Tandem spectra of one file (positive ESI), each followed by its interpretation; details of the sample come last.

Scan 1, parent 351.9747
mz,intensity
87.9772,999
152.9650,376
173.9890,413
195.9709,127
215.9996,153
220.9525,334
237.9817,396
Likely inorganic or metal-containing ion. Retention 6.5 min.

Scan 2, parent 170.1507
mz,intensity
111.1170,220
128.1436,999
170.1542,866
No confident formula. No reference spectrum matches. Retention 6.6 min.

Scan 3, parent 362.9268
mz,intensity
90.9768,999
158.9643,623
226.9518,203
Likely inorganic or metal-containing ion. Retention 6.7 min.

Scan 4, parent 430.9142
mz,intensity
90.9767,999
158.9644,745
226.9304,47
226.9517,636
Reads as salt cluster ion (C6H6O12Na7+). Retention 6.7 min.

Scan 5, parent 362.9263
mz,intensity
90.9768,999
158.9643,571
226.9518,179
Likely inorganic or metal-containing ion. Retention 6.7 min.

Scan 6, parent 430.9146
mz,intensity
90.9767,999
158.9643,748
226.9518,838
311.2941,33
Reads as salt cluster ion (C6H6O12Na7+). Retention 6.8 min.

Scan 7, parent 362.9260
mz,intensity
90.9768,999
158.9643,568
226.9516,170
Reads as salt cluster ion (C5H5O10Na6+). Retention 6.9 min.

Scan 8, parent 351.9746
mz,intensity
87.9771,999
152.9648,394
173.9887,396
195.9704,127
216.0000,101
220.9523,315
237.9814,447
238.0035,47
Likely inorganic or metal-containing ion. Retention 7.0 min.

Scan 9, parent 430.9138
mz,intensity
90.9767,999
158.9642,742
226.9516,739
Reads as salt cluster ion (C6H6O12Na7+). Retention 7.0 min.

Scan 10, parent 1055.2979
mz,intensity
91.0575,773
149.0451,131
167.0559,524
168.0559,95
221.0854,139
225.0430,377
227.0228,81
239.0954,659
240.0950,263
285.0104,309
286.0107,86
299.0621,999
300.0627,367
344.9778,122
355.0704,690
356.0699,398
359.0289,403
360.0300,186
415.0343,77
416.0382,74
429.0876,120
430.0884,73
Likely siloxane background ion. Retention 7.1 min.

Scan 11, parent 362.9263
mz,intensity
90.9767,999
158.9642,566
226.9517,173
Reads as salt cluster ion (C5H5O10Na6+). Retention 7.1 min.

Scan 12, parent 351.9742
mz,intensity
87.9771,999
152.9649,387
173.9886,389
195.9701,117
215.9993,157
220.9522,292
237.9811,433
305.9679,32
Likely inorganic or metal-containing ion. Retention 7.1 min.

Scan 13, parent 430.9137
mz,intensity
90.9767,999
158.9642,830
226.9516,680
Reads as salt cluster ion (C6H6O12Na7+). Retention 7.1 min.

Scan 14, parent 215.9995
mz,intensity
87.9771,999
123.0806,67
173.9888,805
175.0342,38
Losses from the precursor: C2H2O to 173.9888. No confident formula. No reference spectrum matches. Retention 7.2 min.

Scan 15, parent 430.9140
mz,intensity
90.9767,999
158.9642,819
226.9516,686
Reads as salt cluster ion (C6H6O12Na7+). Retention 7.2 min.

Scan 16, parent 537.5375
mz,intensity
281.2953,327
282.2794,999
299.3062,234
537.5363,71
Likely N-[2-(hexadecanoylamino)ethyl]hexadecanamide, CCCCCCCCCCCCCCCC(=O)NCCNC(=O)CCCCCCCCCCCCCCC or a close isomer (C34H68N2O2, [M+H]+). Class: Fatty Acyls. Retention 7.2 min.
Annotated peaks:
281.2953 = C18H37N2+
282.2794 = C18H36NO+
299.3062 = C18H39N2O+
537.5363 = precursor
Possible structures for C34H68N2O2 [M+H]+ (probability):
N-[2-(hexadecanoylamino)ethyl]hexadecanamide, CCCCCCCCCCCCCCCC(=O)NCCNC(=O)CCCCCCCCCCCCCCC, p=73%
2-hexyl-N-[2-(2-hexyldecanoylamino)ethyl]decanamide, CCCCCCCCC(CCCCCC)C(=O)NCCNC(=O)C(CCCCCC)CCCCCCCC, p=4%
not listed, p=23%

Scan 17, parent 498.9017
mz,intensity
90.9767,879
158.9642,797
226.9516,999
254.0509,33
Reads as salt cluster ion (C7H3O10F6Na6+). Retention 7.2 min.

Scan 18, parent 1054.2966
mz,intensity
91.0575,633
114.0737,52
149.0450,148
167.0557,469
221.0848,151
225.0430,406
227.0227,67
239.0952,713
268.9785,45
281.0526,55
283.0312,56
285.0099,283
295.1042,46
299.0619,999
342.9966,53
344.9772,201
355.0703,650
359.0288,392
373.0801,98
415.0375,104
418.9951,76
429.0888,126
Likely siloxane background ion. Retention 7.2 min.

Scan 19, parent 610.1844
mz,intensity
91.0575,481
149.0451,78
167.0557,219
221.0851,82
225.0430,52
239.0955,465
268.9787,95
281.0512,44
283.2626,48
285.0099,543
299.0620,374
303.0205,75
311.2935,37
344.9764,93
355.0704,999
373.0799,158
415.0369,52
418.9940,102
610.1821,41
Likely siloxane background ion. Retention 7.3 min.

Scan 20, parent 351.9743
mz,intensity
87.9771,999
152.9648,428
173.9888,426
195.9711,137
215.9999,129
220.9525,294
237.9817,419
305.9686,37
Likely inorganic or metal-containing ion. Retention 7.3 min.

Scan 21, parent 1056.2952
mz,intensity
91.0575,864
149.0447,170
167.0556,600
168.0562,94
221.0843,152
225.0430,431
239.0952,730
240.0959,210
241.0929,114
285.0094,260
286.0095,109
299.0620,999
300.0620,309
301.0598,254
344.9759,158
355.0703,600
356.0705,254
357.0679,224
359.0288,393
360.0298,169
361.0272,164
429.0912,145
Likely siloxane background ion. Retention 7.3 min.

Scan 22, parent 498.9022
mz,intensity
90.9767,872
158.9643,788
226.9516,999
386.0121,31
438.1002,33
Reads as salt cluster ion (C7H3O10F6Na6+). Retention 7.4 min.

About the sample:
Organism: Bacillus subtilis
Acquired on: Q Exactive
Project: Bacillus-Fungus interaction IV
